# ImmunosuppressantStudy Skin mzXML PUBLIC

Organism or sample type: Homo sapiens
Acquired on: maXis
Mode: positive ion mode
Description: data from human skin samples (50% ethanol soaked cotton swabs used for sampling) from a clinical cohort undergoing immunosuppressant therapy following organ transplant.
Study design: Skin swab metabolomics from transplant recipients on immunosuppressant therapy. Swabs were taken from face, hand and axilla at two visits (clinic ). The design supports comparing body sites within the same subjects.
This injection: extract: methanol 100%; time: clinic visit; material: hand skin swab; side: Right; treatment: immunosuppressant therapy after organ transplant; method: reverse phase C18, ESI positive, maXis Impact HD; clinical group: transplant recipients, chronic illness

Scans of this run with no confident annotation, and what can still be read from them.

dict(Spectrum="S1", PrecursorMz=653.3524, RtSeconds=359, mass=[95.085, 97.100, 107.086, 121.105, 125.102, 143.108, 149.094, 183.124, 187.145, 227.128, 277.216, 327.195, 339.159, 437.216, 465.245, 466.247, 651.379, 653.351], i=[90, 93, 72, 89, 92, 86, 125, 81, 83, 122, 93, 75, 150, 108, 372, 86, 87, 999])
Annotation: Low-mass fragments fit 143.108 C8H15O2+, 107.086 C8H11+, 95.085 C7H11+.

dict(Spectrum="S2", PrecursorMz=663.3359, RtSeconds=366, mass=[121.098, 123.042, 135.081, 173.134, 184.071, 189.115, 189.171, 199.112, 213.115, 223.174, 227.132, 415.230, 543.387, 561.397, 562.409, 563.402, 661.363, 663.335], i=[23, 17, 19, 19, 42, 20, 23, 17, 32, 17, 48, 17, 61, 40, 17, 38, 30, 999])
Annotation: Unknown.

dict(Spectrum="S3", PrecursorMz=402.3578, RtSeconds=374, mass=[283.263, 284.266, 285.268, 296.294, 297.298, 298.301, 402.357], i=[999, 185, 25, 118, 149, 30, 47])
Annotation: [M]+ of C23H48NO4; a weak lead is 2-hexadecanoyloxyethyl-bis(2-hydroxyethyl)-methylazanium, CCCCCCCCCCCCCCCC(=O)OCC[N+](C)(CCO)CCO or something close to it. Estimated probability 0.69.
Assigned peaks: 283.263: C18H35O2+ loss of C5H13NO2 | 296.294: C19H38NO+ loss of C4H10O3 | 402.357: C23H48NO4+ precursor
Chance of each structure: 2-hexadecanoyloxyethyl-bis(2-hydroxyethyl)-methylazanium, CCCCCCCCCCCCCCCC(=O)OCC[N+](C)(CCO)CCO as [M]+ (0.69) | 2-[2-[2-(methylamino)ethoxy]ethoxy]ethyl hexadecanoate, CCCCCCCCCCCCCCCC(=O)OCCOCCOCCNC as [M+H]+ (0.03) | none of these (0.28)

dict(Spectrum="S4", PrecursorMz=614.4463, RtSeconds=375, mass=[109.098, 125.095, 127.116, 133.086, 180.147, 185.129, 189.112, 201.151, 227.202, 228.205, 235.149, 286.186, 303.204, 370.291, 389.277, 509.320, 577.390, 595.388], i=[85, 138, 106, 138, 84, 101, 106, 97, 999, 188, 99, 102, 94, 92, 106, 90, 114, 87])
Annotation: [M+NH4]+ of C30H60O11; a weak lead is CCCCCCCCCCCC(=O)OCCOCCOCCOCCOCCOCCOCCOCCOCCO or something close to it. Estimated probability 0.59.
Assigned peaks: 133.086: C6H13O3+ | 189.112: C9H17O4+ | 227.202: C14H27O2+ | 235.149: C18H19+
Chance of each structure for C30H60O11 [M+NH4]+: CCCCCCCCCCCC(=O)OCCOCCOCCOCCOCCOCCOCCOCCOCCO (0.59) | none of these (0.41)

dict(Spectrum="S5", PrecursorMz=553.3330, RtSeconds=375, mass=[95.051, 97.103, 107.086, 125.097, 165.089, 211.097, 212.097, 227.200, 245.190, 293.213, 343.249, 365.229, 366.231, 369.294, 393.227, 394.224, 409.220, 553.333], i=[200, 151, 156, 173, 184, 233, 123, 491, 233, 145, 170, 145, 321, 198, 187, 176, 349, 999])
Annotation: Best ion formula, uncertain: C28H50NaO9+.
Assigned peaks: 107.086: C8H11+ | 125.097: C8H13O+ | 165.089: C8H14NaO2+ | 211.097: C11H15O4+ | 227.200: C14H27O2+ | 245.190: C17H25O+ | 293.213: C18H29O3+ | 343.249: C19H35O5+ | 365.229: C19H34NaO5+ loss of C9H16O4 | 393.227: C20H34NaO6+ loss of C8H16O3 | 409.220: C20H34NaO7+ loss of C8H16O2 | 553.333: C28H50NaO9+ precursor

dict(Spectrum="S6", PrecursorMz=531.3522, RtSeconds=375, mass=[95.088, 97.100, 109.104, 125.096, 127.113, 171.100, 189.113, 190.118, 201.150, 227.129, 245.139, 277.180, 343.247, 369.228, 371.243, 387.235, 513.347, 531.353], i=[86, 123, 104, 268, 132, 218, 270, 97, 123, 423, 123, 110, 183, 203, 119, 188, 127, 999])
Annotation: Best ion formula, uncertain: C28H51O9+.
Assigned peaks: 97.100: C7H13+ | 125.096: C8H13O+ | 127.113: C8H15O+ | 189.113: C9H17O4+ | 201.150: C11H21O3+ | 227.129: C12H19O4+ | 245.139: C12H21O5+ | 277.180: C17H25O3+ | 343.247: C19H35O5+ loss of C9H16O4 | 369.228: C20H33O6+ loss of C8H18O3 | 371.243: C20H35O6+ loss of C8H16O3

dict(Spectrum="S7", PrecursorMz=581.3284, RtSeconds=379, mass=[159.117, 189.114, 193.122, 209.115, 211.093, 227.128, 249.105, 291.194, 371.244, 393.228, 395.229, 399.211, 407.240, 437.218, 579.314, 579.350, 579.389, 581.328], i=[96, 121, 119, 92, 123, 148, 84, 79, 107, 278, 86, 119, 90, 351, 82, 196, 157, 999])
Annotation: Best ion formula, uncertain: C29H50NaO10+.
Assigned peaks: 159.117: C12H15+ | 193.122: C12H17O2+ | 209.115: C10H18NaO3+ | 211.093: C9H16NaO4+ | 227.128: C12H19O4+ | 371.244: C20H35O6+ | 393.228: C22H33O6+ loss of C7H17NaO4 | 395.229: C18H35O9+ loss of C11H15NaO | 407.240: C21H36NaO6+ loss of C8H14O4 | 437.218: C21H34NaO8+ loss of C8H16O2 | 581.328: C29H50NaO10+ precursor

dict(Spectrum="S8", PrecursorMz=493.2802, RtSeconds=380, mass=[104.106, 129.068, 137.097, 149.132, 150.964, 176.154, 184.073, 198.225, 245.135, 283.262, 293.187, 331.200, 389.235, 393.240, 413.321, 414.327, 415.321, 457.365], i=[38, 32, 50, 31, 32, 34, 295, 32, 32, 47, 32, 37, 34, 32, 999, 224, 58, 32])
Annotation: Likely formula C22H46O8S ([M+Na]+, ion C22H46NaO8S+). A better scan would help confirm this. Estimated probability 0.76.
Assigned peaks: 137.097: C9H13O+ | 184.073: C9H12O4+• | 283.262: C18H35O2+ | 413.321: C22H46NaO5+ loss of SO3
Chance of each structure for C22H46O8S [M+Na]+: CCCCCCCCCCCCCCOCCOCCOCCOCCOS(=O)(=O)O (0.36) | none of these (0.64)

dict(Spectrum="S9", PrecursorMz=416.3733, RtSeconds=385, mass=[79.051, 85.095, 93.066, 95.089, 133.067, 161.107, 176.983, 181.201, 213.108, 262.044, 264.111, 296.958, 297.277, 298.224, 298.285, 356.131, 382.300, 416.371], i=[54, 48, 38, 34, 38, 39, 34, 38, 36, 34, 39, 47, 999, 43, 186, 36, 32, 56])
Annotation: Best ion formula, uncertain: C24H50NO4+. A better scan would help confirm this. Estimated probability 0.83.
Assigned peaks: 297.277: C19H37O2+ loss of C5H13NO2 | 416.371: C24H50NO4+ precursor

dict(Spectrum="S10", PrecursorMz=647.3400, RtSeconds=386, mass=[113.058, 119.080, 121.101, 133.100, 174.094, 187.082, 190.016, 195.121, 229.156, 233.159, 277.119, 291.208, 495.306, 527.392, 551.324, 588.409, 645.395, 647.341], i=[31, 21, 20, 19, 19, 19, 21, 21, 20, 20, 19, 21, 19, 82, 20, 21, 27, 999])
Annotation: Low-mass fragments fit 121.101 C9H13+.

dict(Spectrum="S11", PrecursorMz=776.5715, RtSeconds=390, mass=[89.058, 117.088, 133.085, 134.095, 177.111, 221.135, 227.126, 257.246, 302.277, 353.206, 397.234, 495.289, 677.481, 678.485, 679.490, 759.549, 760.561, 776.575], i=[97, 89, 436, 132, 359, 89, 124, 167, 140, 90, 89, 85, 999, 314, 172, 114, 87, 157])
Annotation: [M+NH4]+ of C38H78O14; a weak lead is CCCCCCCCCCCCOCCOCCOCCOCCOCCOCCOCCOCCOCCOCCOCCOCCOCCO or something close to it. Likely class: Organooxygen compounds. A better scan would help confirm this. Estimated probability 0.51.
Assigned peaks: 133.085: C6H13O3+ | 177.111: C8H17O4+ | 677.481: C36H69O11+ loss of C2H13NO3 | 759.549: C38H79O14+ loss of NH3 | 776.575: C38H82NO14+ precursor
Chance of each structure for C38H78O14 [M+NH4]+: CCCCCCCCCCCCOCCOCCOCCOCCOCCOCCOCCOCCOCCOCCOCCOCCOCCO (0.30) | none of these (0.70)

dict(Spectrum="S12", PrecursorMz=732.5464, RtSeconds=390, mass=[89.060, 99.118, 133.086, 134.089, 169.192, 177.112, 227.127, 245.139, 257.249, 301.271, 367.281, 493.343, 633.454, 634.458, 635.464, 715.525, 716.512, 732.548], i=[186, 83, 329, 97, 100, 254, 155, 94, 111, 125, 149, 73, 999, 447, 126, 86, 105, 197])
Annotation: Likely formula C36H74O13 ([M+NH4]+, ion C36H78NO13+). Estimated probability 0.75.
Assigned peaks: 89.060: C4H9O2+ | 99.118: C7H15+ | 133.086: C6H13O3+ | 177.112: C8H17O4+ | 227.127: C12H19O4+ | 245.139: C12H21O5+ | 257.249: C16H33O2+ | 633.454: C34H65O10+ loss of C2H13NO3 | 715.525: C36H75O13+ loss of NH3 | 716.512: C35H74NO13+ loss of CH4 | 732.548: C36H78NO13+ precursor
Chance of each structure for C36H74O13 [M+NH4]+: CCCCCCCCCCCCOCCOCCOCCOCCOCCOCCOCCOCCOCCOCCOCCOCCO (0.39) | CCCCCCCCCCCCC(O)COCCOCCOCCOCCOCCOCCOCCOCCOCCOCCOCCO (0.04) | CCCCCCCOCCOCCOCCOCCOCCOCCOCCOCCOCCOCCOCCOCCOCCCCC (0.04) | CCCCCCCCOCCOCCOCCOCCOCCOCCOCCOCCOCCOCCOCCOCCOCCCC (0.03) | none of these (0.50)

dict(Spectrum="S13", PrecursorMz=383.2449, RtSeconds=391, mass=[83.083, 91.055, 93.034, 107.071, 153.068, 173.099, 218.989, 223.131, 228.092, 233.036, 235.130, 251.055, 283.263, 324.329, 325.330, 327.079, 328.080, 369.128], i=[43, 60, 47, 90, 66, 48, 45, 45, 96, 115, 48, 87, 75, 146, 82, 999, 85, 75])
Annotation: Low-mass fragments fit 107.071 C4H11O3+, 91.055 C7H7+.

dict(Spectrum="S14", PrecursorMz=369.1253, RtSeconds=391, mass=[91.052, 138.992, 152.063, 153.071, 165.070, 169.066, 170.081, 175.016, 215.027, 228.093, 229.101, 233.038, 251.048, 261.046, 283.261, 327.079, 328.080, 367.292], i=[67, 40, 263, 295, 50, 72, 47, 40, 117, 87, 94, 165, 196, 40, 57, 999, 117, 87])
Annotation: Likely formula C21H21O4P ([M+H]+, ion C21H22O4P+). A better scan would help confirm this. Estimated probability 0.81.
Assigned peaks: 152.063: C12H8+• | 153.071: C12H9+ | 165.070: C13H9+ | 175.016: C6H8O4P+ loss of C15H14 | 229.101: C18H13+ loss of C3H9O4P | 251.048: C12H12O4P+ loss of C9H10 | 327.079: C18H16O4P+ loss of C3H6
Chance of each structure for C21H21O4P [M+H]+: diphenyl (4-propan-2-ylphenyl) phosphate, CC(C)c1ccc(OP(=O)(Oc2ccccc2)Oc2ccccc2)cc1 (0.30) | 2-Isopropylphenyl diphenyl phosphate, CC(C)c1ccccc1OP(=O)(Oc1ccccc1)Oc1ccccc1 (0.15) | diphenyl (3-propan-2-ylphenyl) phosphate, CC(C)c1cccc(OP(=O)(Oc2ccccc2)Oc2ccccc2)c1 (0.05) | none of these (0.50)

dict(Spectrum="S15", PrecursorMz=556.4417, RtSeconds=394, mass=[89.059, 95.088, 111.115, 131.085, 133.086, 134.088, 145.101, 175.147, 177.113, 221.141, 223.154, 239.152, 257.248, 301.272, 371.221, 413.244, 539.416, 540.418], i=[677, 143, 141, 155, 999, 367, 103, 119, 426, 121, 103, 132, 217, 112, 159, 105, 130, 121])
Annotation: [M+NH4]+ of C28H58O9; a weak lead is Octaethylene glycol monododecyl ether, CCCCCCCCCCCCOCCOCCOCCOCCOCCOCCOCCOCCO or something close to it. Likely class: Organooxygen compounds. Estimated probability 0.66.
Assigned peaks: 89.059: C4H9O2+ | 131.085: C10H11+ | 133.086: C6H13O3+ | 145.101: C11H13+ | 175.147: C13H19+ | 177.113: C8H17O4+ | 221.141: C13H19NO2+• | 223.154: C10H23O5+ | 239.152: C13H21NO3+• | 257.248: C16H33O2+ | 539.416: C28H59O9+ loss of NH3
Chance of each structure for C28H58O9 [M+NH4]+: Octaethylene glycol monododecyl ether, CCCCCCCCCCCCOCCOCCOCCOCCOCCOCCOCCOCCO (0.66) | none of these (0.34)

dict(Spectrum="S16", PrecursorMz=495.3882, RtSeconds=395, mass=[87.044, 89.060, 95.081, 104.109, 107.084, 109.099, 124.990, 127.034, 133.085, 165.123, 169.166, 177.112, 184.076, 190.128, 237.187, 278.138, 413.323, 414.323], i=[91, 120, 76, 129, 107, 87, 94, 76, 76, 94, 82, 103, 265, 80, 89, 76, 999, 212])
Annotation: Best ion formula, uncertain: C26H55O8+. This spectrum alone may not be enough to confirm it.

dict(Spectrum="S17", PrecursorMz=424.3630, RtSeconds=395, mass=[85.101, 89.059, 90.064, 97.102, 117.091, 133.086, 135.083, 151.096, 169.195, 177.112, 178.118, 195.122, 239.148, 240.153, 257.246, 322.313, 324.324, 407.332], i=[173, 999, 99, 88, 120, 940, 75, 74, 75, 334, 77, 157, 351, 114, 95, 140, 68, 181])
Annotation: Likely Laureth-5, CCCCCCCCCCCCOCCOCCOCCOCCOCCO or a close isomer (C22H46O6, [M+NH4]+). Likely class: Organooxygen compounds. Estimated probability 0.78.
Assigned peaks: 85.101: C6H13+ | 97.102: C7H13+ | 117.091: C6H13O2+ | 151.096: C6H15O4+ | 169.195: C12H25+ | 195.122: C8H19O5+ | 239.148: C10H23O6+ loss of C12H27N | 324.324: C21H42NO+ loss of CH8O5
Chance of each structure for C22H46O6 [M+NH4]+: Laureth-5, CCCCCCCCCCCCOCCOCCOCCOCCOCCO (0.78) | none of these (0.22)

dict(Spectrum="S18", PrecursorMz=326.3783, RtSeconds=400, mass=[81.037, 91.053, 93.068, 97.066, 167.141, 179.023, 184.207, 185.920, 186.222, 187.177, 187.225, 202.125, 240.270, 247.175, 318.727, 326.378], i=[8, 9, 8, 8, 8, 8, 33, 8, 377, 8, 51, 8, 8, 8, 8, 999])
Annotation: Likely Didecyl-dimethylammonium, CCCCCCCCCC[N+](C)(C)CCCCCCCCCC or a close isomer (C22H48N, [M]+). Likely class: Organonitrogen compounds. A better scan would help confirm this. Estimated probability 0.77.
Assigned peaks: 184.207: C12H26N+ loss of C10H22 | 186.222: C12H28N+ loss of C10H20 | 326.378: C22H48N+ precursor
Chance of each structure for C22H48N [M]+: Didecyl-dimethylammonium, CCCCCCCCCC[N+](C)(C)CCCCCCCCCC (0.27) | none of these (0.73)

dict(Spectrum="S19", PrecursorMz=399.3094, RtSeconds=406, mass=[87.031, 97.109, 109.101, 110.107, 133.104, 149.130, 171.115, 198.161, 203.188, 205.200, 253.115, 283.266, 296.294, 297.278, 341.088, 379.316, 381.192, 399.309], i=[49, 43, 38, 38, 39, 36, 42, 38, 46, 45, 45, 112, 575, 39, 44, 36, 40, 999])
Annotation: Low-mass fragments fit 109.101 C8H13+.

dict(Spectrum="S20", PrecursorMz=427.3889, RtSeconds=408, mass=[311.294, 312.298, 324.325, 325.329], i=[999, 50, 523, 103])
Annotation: [M+H]+ of C25H50N2O3; a weak lead is carboxymethyl-dimethyl-[3-(octadecanoylamino)propyl]azanium, CCCCCCCCCCCCCCCCCC(=O)NCCC[N+](C)(C)CC(=O)[O-] or something close to it. Estimated probability 0.53.
Assigned peaks: 311.294: C20H39O2+ loss of C5H12N2O | 324.325: C21H42NO+ loss of C4H9NO2
Chance of each structure for C25H50N2O3 [M+H]+: carboxymethyl-dimethyl-[3-(octadecanoylamino)propyl]azanium, CCCCCCCCCCCCCCCCCC(=O)NCCC[N+](C)(C)CC(=O)[O-] (0.53) | none of these (0.47)

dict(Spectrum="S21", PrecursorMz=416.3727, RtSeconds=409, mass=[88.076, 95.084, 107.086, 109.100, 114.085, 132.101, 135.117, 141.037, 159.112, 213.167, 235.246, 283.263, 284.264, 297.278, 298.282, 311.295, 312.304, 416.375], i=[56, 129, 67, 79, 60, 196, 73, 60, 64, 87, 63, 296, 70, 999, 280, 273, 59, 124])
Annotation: Best ion formula, uncertain: C24H50NO4+. Estimated probability 0.62.
Assigned peaks: 88.076: C4H10NO+ | 107.086: C8H11+ | 132.101: C6H14NO2+ | 135.117: C10H15+ | 283.263: C18H35O2+ loss of C6H15NO2 | 297.278: C19H37O2+ loss of C5H13NO2 | 311.295: C20H39O2+ loss of C4H11NO2 | 416.375: C24H50NO4+ precursor
Chance of each structure: CCCCCCCCCCCCCCCCCC(=O)OCCN(CCO)CCO as [M+H]+ (0.10) | Dilauroyl peroxide, CCCCCCCCCCCC(=O)OOC(=O)CCCCCCCCCCC as [M+NH4]+ (0.08) | none of these (0.82)

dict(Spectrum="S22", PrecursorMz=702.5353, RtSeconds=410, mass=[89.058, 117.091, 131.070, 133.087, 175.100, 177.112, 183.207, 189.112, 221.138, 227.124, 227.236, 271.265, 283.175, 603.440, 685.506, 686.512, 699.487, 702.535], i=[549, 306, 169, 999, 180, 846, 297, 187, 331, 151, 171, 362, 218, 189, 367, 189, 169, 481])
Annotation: Likely formula C35H72O12 ([M+NH4]+, ion C35H76NO12+). Likely class: Organooxygen compounds. Estimated probability 0.75.
Assigned peaks: 117.091: C6H13O2+ | 131.070: C6H11O3+ | 133.087: C6H13O3+ | 175.100: C11H13NO+• | 177.112: C8H17O4+ | 189.112: C9H17O4+ | 221.138: C10H21O5+ | 227.236: C15H31O+ | 271.265: C17H35O2+ | 283.175: C12H27O7+ | 685.506: C35H73O12+ loss of NH3 | 702.535: C35H76NO12+ precursor
Chance of each structure for C35H72O12 [M+NH4]+: CCCCCCCCCCCCCOCCOCCOCCOCCOCCOCCOCCOCCOCCOCCOCCO (0.29) | CC(C)CCCCCCCCCCOCCOCCOCCOCCOCCOCCOCCOCCOCCOCCOCCO (0.05) | none of these (0.66)

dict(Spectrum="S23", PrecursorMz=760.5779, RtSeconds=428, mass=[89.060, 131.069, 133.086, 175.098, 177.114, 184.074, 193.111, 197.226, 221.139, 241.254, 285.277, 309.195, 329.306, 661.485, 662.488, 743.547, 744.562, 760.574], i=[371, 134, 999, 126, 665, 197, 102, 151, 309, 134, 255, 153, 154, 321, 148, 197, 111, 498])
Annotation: Likely formula C38H78O13 ([M+NH4]+, ion C38H82NO13+). Likely class: Organooxygen compounds. Estimated probability 0.75.
Assigned peaks: 89.060: C4H9O2+ | 133.086: C6H13O3+ | 175.098: C11H13NO+• | 193.111: C11H15NO2+• | 197.226: C14H29+ | 221.139: C10H21O5+ | 241.254: C16H33O+ | 309.195: C17H27NO4+• | 329.306: C20H41O3+ | 661.485: C36H69O10+ loss of C2H13NO3 | 760.574: C38H82NO13+ precursor
Chance of each structure for C38H78O13 [M+NH4]+: CCCCCCCCCCCCCCOCCOCCOCCOCCOCCOCCOCCOCCOCCOCCOCCOCCO (0.29) | none of these (0.71)

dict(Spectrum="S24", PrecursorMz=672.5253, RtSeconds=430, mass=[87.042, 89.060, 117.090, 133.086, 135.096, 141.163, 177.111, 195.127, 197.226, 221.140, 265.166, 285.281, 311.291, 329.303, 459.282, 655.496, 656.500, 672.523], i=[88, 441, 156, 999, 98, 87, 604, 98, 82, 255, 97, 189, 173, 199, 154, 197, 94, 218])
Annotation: Likely formula C34H70O11 ([M+NH4]+, ion C34H74NO11+). Likely class: Organooxygen compounds. Estimated probability 0.75.
Assigned peaks: 89.060: C4H9O2+ | 117.090: C6H13O2+ | 133.086: C6H13O3+ | 141.163: C10H21+ | 177.111: C8H17O4+ | 197.226: C14H29+ | 221.140: C10H21O5+ | 265.166: C12H25O6+ | 285.281: C18H37O2+ | 459.282: C20H43O11+ | 655.496: C34H71O11+ loss of NH3 | 672.523: C34H74NO11+ precursor
Chance of each structure for C34H70O11 [M+NH4]+: CCCCCCCCCCCCCCOCCOCCOCCOCCOCCOCCOCCOCCOCCOCCO (0.32) | none of these (0.68)

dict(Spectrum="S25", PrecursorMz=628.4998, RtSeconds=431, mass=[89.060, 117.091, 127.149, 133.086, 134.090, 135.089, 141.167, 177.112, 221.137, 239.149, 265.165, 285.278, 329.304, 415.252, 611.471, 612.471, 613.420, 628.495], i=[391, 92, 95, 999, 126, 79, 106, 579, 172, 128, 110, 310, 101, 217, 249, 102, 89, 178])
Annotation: Likely formula C32H66O10 ([M+NH4]+, ion C32H70NO10+). Likely class: Organooxygen compounds. Estimated probability 0.96.
Assigned peaks: 89.060: C4H9O2+ | 117.091: C6H13O2+ | 133.086: C6H13O3+ | 177.112: C8H17O4+ | 221.137: C10H21O5+ | 239.149: C10H23O6+ | 265.165: C12H25O6+ | 285.278: C18H37O2+ | 329.304: C20H41O3+ | 415.252: C18H39O10+ | 611.471: C32H67O10+ loss of NH3 | 628.495: C32H70NO10+ precursor
Chance of each structure for C32H66O10 [M+NH4]+: CCCCCCCCCCCCCCOCCOCCOCCOCCOCCOCCOCCOCCOCCO (0.30) | none of these (0.70)
